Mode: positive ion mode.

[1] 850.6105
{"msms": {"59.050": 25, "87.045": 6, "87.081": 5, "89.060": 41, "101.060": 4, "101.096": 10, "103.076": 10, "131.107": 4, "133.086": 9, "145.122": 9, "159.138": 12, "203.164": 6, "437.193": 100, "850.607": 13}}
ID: Tentative composition C41H88NO16+. Retention time: 132 s.

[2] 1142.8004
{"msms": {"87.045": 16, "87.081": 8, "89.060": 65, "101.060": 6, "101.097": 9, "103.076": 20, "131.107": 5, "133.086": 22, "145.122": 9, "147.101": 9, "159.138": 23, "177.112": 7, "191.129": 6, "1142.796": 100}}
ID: Low-mass fragments fit 145.122 C8H17O2+, 133.086 C6H13O3+, 131.107 C7H15O2+, 103.076 C5H11O2+, 101.097 C6H13O+, 101.060 C5H9O2+, 89.060 C4H9O2+, 87.081 C5H11O+, 87.045 C4H7O2+. Retention time: 134 s.

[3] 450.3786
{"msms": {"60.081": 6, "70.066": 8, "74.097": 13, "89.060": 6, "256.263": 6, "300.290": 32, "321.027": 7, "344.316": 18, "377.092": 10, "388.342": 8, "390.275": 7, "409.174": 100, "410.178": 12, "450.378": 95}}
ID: Tentative composition C24H52NO6+. Retention time: 136 s.

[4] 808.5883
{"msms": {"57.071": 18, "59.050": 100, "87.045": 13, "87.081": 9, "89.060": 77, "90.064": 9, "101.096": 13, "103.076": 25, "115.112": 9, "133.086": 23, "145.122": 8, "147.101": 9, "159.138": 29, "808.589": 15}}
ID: Low-mass fragments fit 145.122 C8H17O2+, 133.086 C6H13O3+, 115.112 C7H15O+, 103.076 C5H11O2+, 101.096 C6H13O+, 89.060 C4H9O2+, 87.081 C5H11O+, 87.045 C4H7O2+. Retention time: 137 s.

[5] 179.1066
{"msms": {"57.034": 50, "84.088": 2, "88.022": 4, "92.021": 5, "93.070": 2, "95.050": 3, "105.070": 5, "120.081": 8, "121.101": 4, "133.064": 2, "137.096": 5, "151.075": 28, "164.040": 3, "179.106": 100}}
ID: Losses from the precursor: C2H4 to 151.075, C2H2O to 137.096. Low-mass fragments fit 137.096 C9H13O+, 121.101 C9H13+, 120.081 C8H10N+, 105.070 C8H9+, 95.050 C6H7O+. Retention time: 138 s.

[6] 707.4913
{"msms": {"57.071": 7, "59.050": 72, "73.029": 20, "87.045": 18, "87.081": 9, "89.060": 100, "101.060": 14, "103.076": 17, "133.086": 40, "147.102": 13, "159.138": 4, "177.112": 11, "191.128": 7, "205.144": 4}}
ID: Low-mass fragments fit 147.102 C7H15O3+, 133.086 C6H13O3+, 103.076 C5H11O2+, 101.060 C5H9O2+, 89.060 C4H9O2+, 87.081 C5H11O+, 87.045 C4H7O2+, 73.029 C3H5O2+. Retention time: 140 s.

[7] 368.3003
{"msms": {"57.071": [16, "C4H9+"], "59.050": [100, "C3H7O+"], "60.082": 6, "83.050": [28, "C5H7O+"], "85.029": [80, "C4H5O2+"], "92.019": 9, "92.025": 5, "103.076": [17, "C5H11O2+"], "115.112": [13, "C7H15O+"], "119.049": [10, "C8H7O+"], "159.138": [14, "C9H19O2+"], "173.153": [15, "C10H21O2+"], "313.120": 24, "351.274": 34}}
ID: Tentative composition C18H42NO6+. Retention time: 141 s.

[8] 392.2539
{"msms": {"57.071": [38, "C4H9+"], "71.086": [12, "C5H11+"], "149.023": [100, "C8H5O3+"], "150.026": 12, "167.034": [11, "C8H7O4+"], "207.113": [15, "C11H15N2O2+"], "224.139": [11, "C11H18N3O2+"], "290.185": 3, "308.196": 44, "309.199": 3, "374.243": 28, "375.245": 3, "376.259": 20, "392.254": [49, "precursor"]}}
ID: C21H34N3O4+; most likely C21H33N3O4 as [M+H]+. No structure assigned. Retention time: 143 s.
Ranked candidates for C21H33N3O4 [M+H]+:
0.19 CC(C)(C)C(=O)Nc1cc(NC(=O)C(C)(C)C)c(O)c(NC(=O)C(C)(C)C)c1 (in silico)
0.81 other

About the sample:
Sample origin: Homo sapiens
Instrument: Q-Exactive MS
Study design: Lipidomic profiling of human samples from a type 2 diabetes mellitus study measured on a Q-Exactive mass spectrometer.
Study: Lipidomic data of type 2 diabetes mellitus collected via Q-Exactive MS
Keywords: metabolomics
